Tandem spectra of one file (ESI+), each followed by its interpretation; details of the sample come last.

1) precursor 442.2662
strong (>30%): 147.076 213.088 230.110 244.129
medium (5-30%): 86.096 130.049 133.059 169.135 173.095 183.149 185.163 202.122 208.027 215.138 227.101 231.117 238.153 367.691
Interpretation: Tentative composition C20H36N5O6+. The call may need more than this one scan. Confidence 0.57. Observed at 85 s.
Peak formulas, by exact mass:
- 86.096 C5H12N+
- 130.049 C5H8NO3+
- 147.076 C5H11N2O3+
- 169.135 C9H17N2O+
- 173.095 C12H13O+
- 183.149 C10H19N2O+
- 202.122 C13H16NO+
- 213.088 C9H13N2O4+
- 215.138 C10H19N2O3+
- 227.101 C10H15N2O4+
- 238.153 C12H20N3O2+
- 244.129 C10H18N3O4+

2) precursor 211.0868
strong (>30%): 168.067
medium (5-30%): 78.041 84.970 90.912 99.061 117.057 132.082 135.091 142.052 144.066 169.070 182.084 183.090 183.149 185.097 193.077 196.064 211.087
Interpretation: Likely Pyocyanin, C[n+]1c2ccccc2nc2c([O-])cccc21 (C13H10N2O, [M+H]+). Class: Diazanaphthalenes. Confidence 0.82. Observed at 124 s.
Peak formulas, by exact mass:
- 183.090 C12H11N2+
- 193.077 C13H9N2+
- 211.087 C13H11N2O+ (precursor)
Chance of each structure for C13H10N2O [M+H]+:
- Pyocyanin, C[n+]1c2ccccc2nc2c([O-])cccc21, p=0.82
- something else, p=0.18

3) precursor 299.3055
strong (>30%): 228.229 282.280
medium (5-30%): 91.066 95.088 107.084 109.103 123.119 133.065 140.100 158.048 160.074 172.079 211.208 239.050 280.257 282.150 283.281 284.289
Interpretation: [M+H]+ of C18H38N2O; a weak lead is N-(4-aminobutyl)tetradecanamide, CCCCCCCCCCCCCC(=O)NCCCCN or something close to it. Some main peaks are unassigned, so the spectrum may be mixed. Observed at 359 s.

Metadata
Organism or sample type: Pseudomonas aeruginosa
Mass spectrometer: maXis
Run details: medium: Todd Hewitt agar
Study: ref Bacteria Proteobacteria Gammaproteobacteria Pseudomonadales Pseudomonadaceae Pseudomonas aeruginosa VVP03
Accession: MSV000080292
